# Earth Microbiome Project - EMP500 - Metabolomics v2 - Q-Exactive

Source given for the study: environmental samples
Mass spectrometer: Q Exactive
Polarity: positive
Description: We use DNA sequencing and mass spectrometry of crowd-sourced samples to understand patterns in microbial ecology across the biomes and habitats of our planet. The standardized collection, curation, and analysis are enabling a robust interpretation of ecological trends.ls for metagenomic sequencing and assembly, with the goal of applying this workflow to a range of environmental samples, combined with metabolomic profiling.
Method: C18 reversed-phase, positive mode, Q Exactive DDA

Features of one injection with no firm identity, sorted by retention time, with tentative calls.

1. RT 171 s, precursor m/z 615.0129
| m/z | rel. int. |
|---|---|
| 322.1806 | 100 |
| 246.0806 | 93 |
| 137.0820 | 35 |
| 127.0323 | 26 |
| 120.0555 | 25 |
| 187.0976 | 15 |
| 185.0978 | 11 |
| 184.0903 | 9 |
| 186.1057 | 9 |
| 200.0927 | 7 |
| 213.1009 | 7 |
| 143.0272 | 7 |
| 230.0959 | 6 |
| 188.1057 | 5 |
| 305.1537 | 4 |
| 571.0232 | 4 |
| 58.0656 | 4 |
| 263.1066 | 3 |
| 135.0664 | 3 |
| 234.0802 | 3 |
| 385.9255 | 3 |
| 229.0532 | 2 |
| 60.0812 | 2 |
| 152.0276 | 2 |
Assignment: By mass alone: 137.0820 C6H9N4+, 120.0555 C6H6N3+.

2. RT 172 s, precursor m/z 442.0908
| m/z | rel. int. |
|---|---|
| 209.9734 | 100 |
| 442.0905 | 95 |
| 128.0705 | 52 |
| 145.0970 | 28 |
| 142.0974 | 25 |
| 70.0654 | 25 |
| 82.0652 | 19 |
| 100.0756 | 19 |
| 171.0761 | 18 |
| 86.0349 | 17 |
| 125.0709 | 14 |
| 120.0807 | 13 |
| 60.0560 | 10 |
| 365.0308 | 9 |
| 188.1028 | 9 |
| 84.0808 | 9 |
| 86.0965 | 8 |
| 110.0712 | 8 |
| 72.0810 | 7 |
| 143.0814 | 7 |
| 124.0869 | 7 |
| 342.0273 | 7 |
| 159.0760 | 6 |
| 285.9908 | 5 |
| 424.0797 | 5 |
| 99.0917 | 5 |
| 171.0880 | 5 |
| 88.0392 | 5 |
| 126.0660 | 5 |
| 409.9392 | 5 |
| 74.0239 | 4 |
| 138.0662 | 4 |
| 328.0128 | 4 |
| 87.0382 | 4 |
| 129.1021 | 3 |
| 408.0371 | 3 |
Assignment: By mass alone: 145.0970 C6H13N2O2+, 142.0974 C6H12N3O+, 128.0705 C6H10NO2+. Candidate ion formulas, none certain: C17H20N3O9S+, score 0.82. Top candidate: [M+H]+ of C17H19N3O9S.

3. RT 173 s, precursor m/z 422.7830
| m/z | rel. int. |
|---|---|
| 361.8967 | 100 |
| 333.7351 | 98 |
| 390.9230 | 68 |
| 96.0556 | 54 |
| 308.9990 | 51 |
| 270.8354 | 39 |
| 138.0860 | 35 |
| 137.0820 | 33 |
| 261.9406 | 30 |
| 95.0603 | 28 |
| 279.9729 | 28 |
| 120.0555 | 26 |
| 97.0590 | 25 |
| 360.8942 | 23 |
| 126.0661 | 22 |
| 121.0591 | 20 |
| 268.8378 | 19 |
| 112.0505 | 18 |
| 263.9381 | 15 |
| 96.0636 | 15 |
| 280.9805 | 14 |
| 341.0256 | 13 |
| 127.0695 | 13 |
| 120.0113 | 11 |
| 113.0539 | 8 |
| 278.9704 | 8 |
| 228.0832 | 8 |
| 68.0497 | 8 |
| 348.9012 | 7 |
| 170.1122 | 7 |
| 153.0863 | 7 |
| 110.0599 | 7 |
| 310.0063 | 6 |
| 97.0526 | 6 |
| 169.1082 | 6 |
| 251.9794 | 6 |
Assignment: By mass alone: 137.0820 C6H9N4+, 96.0556 C4H6N3+, 95.0603 C5H7N2+.

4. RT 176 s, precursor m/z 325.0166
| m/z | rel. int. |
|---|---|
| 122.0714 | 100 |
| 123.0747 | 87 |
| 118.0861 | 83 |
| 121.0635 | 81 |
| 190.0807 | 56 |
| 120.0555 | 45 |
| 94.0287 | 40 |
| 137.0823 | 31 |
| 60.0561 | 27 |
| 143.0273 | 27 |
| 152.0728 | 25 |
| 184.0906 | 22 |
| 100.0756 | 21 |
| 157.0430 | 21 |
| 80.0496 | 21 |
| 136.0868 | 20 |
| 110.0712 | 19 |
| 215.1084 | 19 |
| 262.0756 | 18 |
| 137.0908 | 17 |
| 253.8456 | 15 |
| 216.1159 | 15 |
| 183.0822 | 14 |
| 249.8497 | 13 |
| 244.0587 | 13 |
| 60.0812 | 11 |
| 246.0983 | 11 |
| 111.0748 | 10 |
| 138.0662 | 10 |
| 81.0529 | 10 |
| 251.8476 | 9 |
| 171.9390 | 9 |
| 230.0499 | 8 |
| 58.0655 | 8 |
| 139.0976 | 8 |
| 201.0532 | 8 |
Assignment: By mass alone: 122.0714 C6H8N3+, 120.0555 C6H6N3+, 118.0861 C5H12NO2+.

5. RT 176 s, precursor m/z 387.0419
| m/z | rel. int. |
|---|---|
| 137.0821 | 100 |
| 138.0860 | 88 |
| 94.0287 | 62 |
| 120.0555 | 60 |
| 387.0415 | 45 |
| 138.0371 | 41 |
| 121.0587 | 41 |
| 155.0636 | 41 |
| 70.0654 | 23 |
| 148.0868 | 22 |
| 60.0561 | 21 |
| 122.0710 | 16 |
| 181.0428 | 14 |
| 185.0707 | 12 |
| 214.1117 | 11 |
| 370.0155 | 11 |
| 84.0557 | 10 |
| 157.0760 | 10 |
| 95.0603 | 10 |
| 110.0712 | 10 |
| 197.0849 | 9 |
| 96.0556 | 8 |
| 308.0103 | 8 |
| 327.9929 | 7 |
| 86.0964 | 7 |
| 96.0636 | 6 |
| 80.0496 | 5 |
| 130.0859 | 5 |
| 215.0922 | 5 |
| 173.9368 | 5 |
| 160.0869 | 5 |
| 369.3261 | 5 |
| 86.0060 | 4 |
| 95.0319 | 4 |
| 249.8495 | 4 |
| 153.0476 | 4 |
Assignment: Precursor loses NH3 to 370.0155. By mass alone: 137.0821 C6H9N4+, 120.0555 C6H6N3+, 94.0287 C5H4NO+. Candidate ion formulas, none certain: C16H12ClN6O2S+, score 0.08.

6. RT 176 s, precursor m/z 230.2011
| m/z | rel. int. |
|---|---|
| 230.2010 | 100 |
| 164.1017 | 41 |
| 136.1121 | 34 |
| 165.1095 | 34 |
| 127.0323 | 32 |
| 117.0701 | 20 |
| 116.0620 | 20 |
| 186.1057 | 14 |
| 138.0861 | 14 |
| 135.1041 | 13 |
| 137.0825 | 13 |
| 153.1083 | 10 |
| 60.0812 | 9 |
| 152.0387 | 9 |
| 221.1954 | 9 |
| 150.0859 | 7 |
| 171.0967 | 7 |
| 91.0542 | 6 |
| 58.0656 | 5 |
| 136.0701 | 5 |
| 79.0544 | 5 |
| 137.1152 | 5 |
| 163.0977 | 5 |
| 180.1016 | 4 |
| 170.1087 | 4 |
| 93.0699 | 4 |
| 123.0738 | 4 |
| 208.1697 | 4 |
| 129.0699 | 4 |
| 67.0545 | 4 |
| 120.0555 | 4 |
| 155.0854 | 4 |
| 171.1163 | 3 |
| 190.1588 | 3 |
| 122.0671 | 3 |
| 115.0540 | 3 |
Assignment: Not annotated.

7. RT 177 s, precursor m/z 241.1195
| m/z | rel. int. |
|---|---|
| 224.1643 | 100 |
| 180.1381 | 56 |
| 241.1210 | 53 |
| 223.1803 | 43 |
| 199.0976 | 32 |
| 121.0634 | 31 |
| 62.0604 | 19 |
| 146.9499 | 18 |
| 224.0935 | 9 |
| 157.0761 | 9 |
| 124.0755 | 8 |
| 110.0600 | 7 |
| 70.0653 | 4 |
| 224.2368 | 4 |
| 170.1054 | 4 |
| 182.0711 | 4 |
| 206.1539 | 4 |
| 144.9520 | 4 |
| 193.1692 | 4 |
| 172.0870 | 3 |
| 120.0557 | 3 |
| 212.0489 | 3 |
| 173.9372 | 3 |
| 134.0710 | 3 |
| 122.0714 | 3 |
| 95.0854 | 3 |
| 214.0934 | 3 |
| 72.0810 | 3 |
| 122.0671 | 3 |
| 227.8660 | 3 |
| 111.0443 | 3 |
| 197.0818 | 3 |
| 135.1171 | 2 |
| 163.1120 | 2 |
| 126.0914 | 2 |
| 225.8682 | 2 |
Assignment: Ion formula probably C14H18NaO2+. Another ion of the same compound would help confirm this.

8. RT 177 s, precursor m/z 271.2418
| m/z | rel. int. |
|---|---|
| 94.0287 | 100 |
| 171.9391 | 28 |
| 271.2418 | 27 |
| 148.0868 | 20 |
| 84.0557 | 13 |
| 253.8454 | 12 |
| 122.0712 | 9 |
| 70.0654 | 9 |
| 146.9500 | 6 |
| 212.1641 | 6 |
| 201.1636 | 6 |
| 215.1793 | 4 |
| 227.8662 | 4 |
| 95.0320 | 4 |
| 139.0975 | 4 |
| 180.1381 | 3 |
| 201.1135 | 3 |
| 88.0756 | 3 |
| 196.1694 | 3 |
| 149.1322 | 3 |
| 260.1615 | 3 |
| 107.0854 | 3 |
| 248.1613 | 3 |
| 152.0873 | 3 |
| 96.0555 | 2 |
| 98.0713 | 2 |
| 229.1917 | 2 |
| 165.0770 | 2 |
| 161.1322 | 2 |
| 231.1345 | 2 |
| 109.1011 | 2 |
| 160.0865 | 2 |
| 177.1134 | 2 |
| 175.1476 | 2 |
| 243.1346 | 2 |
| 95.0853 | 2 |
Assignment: By mass alone: 70.0654 C4H8N+.

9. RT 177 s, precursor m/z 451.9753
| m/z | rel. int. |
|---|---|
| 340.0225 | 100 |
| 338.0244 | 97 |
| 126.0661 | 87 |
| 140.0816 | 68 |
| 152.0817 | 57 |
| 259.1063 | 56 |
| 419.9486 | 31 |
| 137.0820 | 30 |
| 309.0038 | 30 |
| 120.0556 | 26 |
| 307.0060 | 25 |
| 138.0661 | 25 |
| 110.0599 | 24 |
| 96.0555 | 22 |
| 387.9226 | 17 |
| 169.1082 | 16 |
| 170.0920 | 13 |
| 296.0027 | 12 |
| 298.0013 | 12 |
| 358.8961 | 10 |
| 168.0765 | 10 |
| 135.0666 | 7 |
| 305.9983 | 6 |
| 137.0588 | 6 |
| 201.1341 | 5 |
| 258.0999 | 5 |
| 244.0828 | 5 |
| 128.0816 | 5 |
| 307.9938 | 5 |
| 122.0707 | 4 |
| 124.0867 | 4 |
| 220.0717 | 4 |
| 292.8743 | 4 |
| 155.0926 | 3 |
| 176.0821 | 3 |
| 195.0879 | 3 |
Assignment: Precursor loses CH4O to 419.9486. By mass alone: 152.0817 C7H10N3O+, 140.0816 C6H10N3O+, 126.0661 C5H8N3O+.

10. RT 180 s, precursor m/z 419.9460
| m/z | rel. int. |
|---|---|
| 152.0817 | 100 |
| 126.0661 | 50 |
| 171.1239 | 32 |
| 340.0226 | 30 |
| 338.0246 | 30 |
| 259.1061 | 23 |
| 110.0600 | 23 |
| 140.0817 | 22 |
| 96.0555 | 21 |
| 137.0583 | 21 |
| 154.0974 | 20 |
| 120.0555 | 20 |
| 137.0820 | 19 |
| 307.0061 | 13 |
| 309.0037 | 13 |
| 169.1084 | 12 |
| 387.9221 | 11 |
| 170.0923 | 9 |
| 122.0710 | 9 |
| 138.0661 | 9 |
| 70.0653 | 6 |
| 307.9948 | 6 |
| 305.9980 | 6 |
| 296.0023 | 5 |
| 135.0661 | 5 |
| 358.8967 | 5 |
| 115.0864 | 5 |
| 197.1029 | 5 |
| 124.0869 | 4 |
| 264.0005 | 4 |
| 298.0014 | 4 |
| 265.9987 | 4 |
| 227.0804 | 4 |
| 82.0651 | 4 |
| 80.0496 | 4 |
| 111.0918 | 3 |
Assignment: By mass alone: 171.1239 C7H15N4O+, 152.0817 C7H10N3O+, 126.0661 C5H8N3O+.

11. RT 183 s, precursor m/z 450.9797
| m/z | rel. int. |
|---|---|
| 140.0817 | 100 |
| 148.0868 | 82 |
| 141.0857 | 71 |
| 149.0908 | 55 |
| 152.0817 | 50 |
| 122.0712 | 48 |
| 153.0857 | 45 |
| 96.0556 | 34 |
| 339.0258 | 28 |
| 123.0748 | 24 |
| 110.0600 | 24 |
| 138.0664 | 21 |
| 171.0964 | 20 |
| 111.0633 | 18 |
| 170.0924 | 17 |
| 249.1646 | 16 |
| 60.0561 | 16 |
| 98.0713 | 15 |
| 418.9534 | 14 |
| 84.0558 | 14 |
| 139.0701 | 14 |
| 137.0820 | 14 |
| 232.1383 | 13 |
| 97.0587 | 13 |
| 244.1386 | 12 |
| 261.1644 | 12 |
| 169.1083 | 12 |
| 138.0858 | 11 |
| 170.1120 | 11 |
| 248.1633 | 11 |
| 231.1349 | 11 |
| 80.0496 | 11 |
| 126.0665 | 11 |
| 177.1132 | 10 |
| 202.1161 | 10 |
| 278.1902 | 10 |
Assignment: Precursor loses CH4O to 418.9534. By mass alone: 152.0817 C7H10N3O+, 148.0868 C8H10N3+, 140.0817 C6H10N3O+.

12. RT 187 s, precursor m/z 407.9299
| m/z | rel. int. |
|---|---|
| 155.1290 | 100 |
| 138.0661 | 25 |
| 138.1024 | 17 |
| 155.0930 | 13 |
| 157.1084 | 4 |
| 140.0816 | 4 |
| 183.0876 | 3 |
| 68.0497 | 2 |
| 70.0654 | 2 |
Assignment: By mass alone: 155.1290 C7H15N4+, 138.1024 C7H12N3+, 138.0661 C6H8N3O+.

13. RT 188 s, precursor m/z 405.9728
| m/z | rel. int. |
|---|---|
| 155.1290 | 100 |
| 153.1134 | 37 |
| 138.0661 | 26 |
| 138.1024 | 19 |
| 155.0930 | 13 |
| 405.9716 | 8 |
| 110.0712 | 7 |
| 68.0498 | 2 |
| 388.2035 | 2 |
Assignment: By mass alone: 155.1290 C7H15N4+, 153.1134 C7H13N4+, 138.0661 C6H8N3O+.

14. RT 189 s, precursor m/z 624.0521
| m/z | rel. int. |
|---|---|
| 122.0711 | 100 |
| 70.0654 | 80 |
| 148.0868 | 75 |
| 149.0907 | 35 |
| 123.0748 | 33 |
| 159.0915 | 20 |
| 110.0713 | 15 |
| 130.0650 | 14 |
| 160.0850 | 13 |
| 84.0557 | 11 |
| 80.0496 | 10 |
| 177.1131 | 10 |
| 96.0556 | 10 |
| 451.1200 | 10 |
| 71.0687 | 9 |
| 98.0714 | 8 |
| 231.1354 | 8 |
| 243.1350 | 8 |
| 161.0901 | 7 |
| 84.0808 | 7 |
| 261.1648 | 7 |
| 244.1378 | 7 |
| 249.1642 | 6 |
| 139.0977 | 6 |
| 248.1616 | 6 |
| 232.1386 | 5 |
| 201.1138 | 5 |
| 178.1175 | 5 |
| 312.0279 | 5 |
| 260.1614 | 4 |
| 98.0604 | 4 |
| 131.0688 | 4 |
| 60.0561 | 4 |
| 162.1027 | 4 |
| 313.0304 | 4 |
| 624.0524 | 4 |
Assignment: By mass alone: 148.0868 C8H10N3+, 122.0711 C6H8N3+, 70.0654 C4H8N+. Possible markers: 70.0654 (proline immonium).

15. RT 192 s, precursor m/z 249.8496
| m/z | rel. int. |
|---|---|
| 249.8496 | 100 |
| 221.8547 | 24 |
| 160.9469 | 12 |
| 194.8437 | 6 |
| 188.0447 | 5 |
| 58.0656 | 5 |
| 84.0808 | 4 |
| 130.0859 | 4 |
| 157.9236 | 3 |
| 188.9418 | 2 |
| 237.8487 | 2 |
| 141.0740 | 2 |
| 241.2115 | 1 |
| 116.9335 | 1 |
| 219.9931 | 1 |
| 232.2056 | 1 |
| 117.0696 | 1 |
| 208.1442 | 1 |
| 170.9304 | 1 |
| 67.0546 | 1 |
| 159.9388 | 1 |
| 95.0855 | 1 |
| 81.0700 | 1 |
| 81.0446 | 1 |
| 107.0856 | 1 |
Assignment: Precursor loses CO to 221.8547. Ion formula probably C5H2Br2NO+. Another ion of the same compound would help confirm this.

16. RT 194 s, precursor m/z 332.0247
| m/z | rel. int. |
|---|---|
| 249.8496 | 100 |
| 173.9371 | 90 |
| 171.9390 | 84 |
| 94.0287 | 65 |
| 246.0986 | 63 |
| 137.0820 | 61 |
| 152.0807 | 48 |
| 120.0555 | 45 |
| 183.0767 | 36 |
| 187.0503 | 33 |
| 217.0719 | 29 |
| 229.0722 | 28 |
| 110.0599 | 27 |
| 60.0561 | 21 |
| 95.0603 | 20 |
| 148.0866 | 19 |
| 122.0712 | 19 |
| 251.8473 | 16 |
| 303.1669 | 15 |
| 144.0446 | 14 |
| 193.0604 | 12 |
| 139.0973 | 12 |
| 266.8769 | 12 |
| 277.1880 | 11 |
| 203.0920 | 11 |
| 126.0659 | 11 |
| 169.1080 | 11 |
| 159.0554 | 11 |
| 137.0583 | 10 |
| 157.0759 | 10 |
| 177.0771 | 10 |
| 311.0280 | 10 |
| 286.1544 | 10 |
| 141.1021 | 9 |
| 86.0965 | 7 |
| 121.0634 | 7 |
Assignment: By mass alone: 120.0555 C6H6N3+, 110.0599 C6H8NO+, 94.0287 C5H4NO+.
